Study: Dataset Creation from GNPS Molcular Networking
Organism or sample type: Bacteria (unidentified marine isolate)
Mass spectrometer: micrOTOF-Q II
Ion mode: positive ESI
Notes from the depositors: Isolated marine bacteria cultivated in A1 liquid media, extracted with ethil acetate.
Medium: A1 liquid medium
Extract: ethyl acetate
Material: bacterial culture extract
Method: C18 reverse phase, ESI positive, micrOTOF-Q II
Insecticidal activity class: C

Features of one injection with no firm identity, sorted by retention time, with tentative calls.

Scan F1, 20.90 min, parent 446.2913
{107.0895, 15%}, {109.0708, 9%}, {119.0788, 10%}, {125.0944, 65%} [C8H13O+], {126.0934, 11%}, {281.1610, 12%}, {295.2500, 9%}, {299.1723, 75%}, {300.1668, 29%}, {357.3061, 7%}, {369.2892, 24%}, {375.2324, 14%} [C26H31O2+ (H9NO3 lost)], {383.2307, 7%}, {393.2428, 25%} [C26H33O3+ (2 H2O + NH3 lost)], {397.2531, 8%}, {411.2563, 100%}, {428.2801, 14%} [C26H38NO4+ (H2O lost)], {446.2887, 14%} [precursor]
ID: Ion formula probably C26H40NO5+.

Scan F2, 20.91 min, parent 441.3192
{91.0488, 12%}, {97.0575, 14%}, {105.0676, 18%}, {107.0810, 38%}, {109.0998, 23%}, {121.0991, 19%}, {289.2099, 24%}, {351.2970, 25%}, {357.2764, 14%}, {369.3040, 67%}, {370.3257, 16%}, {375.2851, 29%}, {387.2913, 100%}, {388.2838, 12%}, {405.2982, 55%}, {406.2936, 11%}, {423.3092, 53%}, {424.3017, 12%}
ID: Mass differences fit H2O to 423.3092, 2 H2O to 405.2982. No formula scored well. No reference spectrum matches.

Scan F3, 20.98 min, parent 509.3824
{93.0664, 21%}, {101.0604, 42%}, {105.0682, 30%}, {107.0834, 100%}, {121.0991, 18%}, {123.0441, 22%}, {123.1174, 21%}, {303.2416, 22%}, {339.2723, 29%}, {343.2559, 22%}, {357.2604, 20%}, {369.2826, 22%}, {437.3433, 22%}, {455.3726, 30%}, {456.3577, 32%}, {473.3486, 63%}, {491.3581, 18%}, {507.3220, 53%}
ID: Ion formula probably C30H53O6+. Another ion of the same compound would help confirm this.

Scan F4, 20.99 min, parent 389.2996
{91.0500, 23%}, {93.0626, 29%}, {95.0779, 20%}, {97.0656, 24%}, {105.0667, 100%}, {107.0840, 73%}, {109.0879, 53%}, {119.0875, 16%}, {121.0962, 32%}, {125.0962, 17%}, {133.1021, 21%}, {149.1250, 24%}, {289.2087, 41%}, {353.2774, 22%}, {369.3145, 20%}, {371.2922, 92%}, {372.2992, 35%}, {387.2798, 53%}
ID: Mass differences fit 2 H2O to 353.2774. Formula candidates: C20H41N2O5+ (score 0.81, explains 80%). If right, neutral C20H40N2O5, [M+H]+. If C20H41N2O5+: fragments: 371.2922 C20H39N2O4+, 353.2774 C20H37N2O3+, 289.2087 C14H29N2O4+, 133.1021 C10H13+, 125.0962 C8H13O+, 121.0962 C4H13N2O2+, 107.0840 C8H11+, 105.0667 C3H9N2O2+, 97.0656 C6H9O+, 91.0500 C2H7N2O2+. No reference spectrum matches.

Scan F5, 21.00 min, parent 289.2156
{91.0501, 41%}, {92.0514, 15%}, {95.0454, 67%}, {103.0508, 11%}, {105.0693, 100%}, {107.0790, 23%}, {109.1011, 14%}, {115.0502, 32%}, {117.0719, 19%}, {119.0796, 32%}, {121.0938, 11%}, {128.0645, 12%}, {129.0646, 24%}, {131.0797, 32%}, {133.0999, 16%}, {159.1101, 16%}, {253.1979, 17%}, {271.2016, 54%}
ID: Composition C19H29O2+; not identified further. Much of the strong signal is not assigned to this ion.

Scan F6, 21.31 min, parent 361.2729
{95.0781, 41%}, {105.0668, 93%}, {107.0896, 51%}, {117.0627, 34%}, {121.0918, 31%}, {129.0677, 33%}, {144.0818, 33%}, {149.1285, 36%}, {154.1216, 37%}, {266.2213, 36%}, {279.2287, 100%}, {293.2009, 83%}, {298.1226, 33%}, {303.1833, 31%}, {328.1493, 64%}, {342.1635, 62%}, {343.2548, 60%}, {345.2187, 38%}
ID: Ion formula probably C23H37O3+. Another ion of the same compound would help confirm this. Much of the strong signal is not assigned to this ion.

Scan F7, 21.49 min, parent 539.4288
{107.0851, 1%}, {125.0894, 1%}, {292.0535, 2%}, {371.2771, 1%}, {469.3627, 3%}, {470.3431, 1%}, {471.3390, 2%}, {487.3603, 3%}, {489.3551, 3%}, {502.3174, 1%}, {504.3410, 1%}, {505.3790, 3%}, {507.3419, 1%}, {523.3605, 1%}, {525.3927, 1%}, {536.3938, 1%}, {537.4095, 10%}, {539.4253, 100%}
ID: No formula scored well. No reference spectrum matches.

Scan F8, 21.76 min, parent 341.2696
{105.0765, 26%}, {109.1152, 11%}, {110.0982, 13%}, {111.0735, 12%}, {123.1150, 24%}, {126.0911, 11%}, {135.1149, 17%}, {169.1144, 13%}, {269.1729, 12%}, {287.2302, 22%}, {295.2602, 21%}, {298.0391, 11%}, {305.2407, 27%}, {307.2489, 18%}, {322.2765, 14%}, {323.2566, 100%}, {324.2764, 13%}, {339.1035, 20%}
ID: Ion formula probably C20H37O4+. Much of the strong signal is not assigned to this ion.

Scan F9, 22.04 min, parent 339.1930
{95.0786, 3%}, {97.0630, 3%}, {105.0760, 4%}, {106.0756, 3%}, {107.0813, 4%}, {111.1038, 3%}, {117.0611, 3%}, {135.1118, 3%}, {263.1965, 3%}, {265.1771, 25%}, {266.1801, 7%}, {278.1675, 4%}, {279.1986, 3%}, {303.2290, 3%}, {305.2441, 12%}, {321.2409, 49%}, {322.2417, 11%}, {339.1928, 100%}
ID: Ion formula probably C20H28NaO3+. Another ion of the same compound would help confirm this.

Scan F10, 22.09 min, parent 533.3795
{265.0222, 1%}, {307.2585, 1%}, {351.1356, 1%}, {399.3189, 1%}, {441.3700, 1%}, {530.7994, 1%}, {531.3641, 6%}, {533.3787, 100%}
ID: Formula candidates: C27H53N2O8+ (score 0.14, explains 79%). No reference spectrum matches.

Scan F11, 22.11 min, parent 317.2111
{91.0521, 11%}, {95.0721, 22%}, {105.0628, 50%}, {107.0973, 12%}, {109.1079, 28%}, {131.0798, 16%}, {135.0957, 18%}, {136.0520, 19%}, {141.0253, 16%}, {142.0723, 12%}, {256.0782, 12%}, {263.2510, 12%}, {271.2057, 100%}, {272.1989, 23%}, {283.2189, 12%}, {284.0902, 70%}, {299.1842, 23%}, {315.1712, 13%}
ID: Ion formula probably C20H29O3+.

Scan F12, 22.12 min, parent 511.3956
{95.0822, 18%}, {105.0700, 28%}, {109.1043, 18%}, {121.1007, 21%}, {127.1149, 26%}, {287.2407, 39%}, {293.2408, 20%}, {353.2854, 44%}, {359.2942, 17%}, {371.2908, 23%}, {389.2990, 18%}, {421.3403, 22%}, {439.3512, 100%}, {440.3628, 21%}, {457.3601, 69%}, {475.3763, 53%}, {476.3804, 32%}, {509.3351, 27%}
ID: Mass differences fit 3 H2O to 457.3601. No formula scored well. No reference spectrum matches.

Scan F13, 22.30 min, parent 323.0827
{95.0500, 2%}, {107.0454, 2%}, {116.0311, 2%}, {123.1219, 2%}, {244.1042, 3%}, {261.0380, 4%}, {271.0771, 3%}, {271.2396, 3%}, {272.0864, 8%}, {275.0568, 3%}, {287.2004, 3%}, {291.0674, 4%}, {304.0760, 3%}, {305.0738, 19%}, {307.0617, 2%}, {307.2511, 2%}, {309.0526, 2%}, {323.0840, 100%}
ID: Formula candidates: C12H16N2NaO7+ (score 0.31, explains 58%). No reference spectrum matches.

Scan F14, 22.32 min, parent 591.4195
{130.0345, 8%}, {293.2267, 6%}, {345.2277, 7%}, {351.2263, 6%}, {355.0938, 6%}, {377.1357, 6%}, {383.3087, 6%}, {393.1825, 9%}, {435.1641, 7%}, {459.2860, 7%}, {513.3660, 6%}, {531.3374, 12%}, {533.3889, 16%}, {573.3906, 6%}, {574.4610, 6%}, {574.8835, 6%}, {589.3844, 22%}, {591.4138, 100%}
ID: Mass differences fit C6H6 to 513.3660. No formula scored well. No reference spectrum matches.

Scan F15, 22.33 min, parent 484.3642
{95.0856, 9%} [C7H11+], {105.0751, 10%}, {107.0856, 23%} [C8H11+], {109.0602, 8%}, {111.0814, 7%} [C7H11O+], {125.0932, 34%}, {145.0993, 7%} [C11H13+], {294.2156, 7%}, {319.2332, 10%}, {349.2379, 13%}, {377.2715, 7%}, {413.2960, 100%}, {414.3002, 13%}, {431.3149, 100%} [C27H43O4+ (2 H2O + NH3 lost)], {432.3197, 41%}, {433.3241, 19%}, {449.3257, 34%} [C27H45O5+ (H2O + NH3 lost)], {469.3244, 8%}
ID: Likely formula C27H46O6 ([M+NH4]+, ion C27H50NO6+). Class: Steroids and steroid derivatives.

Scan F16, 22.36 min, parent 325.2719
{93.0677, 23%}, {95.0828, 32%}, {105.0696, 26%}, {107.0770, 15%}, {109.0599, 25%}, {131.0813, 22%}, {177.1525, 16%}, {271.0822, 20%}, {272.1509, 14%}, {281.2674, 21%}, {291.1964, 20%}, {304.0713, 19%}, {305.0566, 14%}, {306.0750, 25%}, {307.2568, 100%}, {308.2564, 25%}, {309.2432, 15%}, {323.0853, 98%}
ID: Mass differences fit H2O to 307.2568. No formula scored well. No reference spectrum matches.

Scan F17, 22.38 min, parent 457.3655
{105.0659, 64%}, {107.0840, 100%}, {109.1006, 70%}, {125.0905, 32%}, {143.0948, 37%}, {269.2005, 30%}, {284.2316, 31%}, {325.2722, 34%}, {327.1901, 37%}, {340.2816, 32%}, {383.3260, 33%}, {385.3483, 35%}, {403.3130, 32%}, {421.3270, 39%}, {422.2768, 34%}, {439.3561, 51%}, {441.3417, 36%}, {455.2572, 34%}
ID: Mass differences fit H2O to 439.3561. Formula candidates: C25H49N2O5+ (score 0.33, explains 59%). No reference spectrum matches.

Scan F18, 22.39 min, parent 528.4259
{105.0681, 13%} [C8H9+], {107.0841, 21%} [C8H11+], {109.0986, 13%}, {119.0835, 8%} [C9H11+], {121.0982, 11%}, {133.1001, 9%} [C10H13+], {269.2241, 7%} [C20H29+], {305.2437, 7%}, {357.2774, 11%}, {371.2920, 7%}, {375.2889, 8%}, {421.3467, 10%} [C23H49O6+], {439.3566, 57%} [C30H47O2+ (H11NO4 lost)], {440.3549, 15%} [C29H46NO2+ (CH12O4 lost)], {457.3655, 100%} [C30H49O3+ (H9NO3 lost)], {458.3688, 28%}, {475.3762, 56%} [C30H51O4+ (2 H2O + NH3 lost)], {476.3777, 17%}
ID: Likely formula C30H54O6 ([M+NH4]+, ion C30H58NO6+).

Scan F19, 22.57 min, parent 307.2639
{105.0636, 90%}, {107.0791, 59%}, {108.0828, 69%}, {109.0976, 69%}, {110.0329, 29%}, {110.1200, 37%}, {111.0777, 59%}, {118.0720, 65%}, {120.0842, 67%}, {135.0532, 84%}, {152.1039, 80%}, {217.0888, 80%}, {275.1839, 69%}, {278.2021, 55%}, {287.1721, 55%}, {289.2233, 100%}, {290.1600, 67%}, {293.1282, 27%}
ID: Small ions: 107.0791 C3H11N2O2+, 105.0636 C3H9N2O2+. No formula scored well. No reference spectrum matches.

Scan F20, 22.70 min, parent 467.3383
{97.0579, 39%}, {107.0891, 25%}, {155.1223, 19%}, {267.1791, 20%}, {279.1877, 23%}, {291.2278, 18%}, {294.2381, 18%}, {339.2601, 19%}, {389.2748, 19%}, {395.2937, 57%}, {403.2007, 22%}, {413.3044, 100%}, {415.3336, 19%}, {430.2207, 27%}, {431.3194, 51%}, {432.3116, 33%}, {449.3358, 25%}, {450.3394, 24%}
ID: Ion formula probably C27H47O6+. Much of the strong signal is not assigned to this ion.

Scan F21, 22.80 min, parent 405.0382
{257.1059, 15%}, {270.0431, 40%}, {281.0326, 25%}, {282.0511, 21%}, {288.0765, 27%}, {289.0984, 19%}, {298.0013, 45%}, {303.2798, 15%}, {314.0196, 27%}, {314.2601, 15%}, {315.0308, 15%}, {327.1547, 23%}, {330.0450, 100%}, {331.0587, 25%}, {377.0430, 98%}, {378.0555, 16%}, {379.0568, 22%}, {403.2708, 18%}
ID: Mass differences fit CO to 377.0430. No formula scored well. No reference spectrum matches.

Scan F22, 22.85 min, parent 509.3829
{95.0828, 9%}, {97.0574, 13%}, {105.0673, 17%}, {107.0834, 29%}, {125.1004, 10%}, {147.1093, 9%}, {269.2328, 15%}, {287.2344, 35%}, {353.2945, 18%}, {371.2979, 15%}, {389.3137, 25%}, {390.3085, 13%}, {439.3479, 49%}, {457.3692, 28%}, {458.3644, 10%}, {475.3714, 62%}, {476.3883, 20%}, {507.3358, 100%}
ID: Ion formula probably C30H53O6+. Much of the strong signal is not assigned to this ion.

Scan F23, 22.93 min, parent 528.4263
{105.0684, 18%} [C8H9+], {107.0845, 31%} [C8H11+], {109.0973, 22%}, {121.0991, 23%} [C9H13+], {127.1095, 18%} [C8H15O+], {133.1004, 21%} [C10H13+], {149.1334, 13%} [C11H17+], {321.2410, 11%}, {371.2934, 15%}, {389.3038, 30%}, {421.3424, 11%}, {439.3557, 60%} [C30H47O2+ (H11NO4 lost)], {440.3586, 16%}, {457.3656, 90%} [C30H49O3+ (H9NO3 lost)], {458.3689, 25%}, {475.3767, 100%} [C30H51O4+ (2 H2O + NH3 lost)], {476.3792, 30%}, {493.3865, 30%} [C30H53O5+ (H2O + NH3 lost)]
ID: Likely formula C30H54O6 ([M+NH4]+, ion C30H58NO6+).

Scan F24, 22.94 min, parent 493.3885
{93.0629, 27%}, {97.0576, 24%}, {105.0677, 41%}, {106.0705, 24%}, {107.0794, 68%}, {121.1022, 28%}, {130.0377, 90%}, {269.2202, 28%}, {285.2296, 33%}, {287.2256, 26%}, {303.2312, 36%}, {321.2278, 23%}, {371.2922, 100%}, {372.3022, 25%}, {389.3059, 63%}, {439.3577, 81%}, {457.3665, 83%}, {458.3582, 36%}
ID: Ion formula probably C30H53O5+. This spectrum alone may not be enough to confirm it. Much of the strong signal is not assigned to this ion.

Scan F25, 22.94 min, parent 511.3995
{105.0692, 19%} [C8H9+], {107.0832, 38%} [C8H11+], {109.0999, 20%} [C8H13+], {121.0997, 16%} [C9H13+], {133.0990, 14%} [C10H13+], {285.2229, 18%}, {303.2286, 19%}, {321.2399, 32%} [C20H33O3+], {341.2791, 14%}, {353.2777, 13%}, {371.2913, 33%}, {389.3067, 32%}, {439.3560, 72%} [C30H47O2+ (H8O4 lost)], {440.3574, 15%}, {457.3622, 100%} [C30H49O3+ (3 H2O lost)], {458.3720, 24%}, {475.3776, 86%} [C30H51O4+ (2 H2O lost)], {476.3808, 17%}
ID: Ion formula probably C30H55O6+.
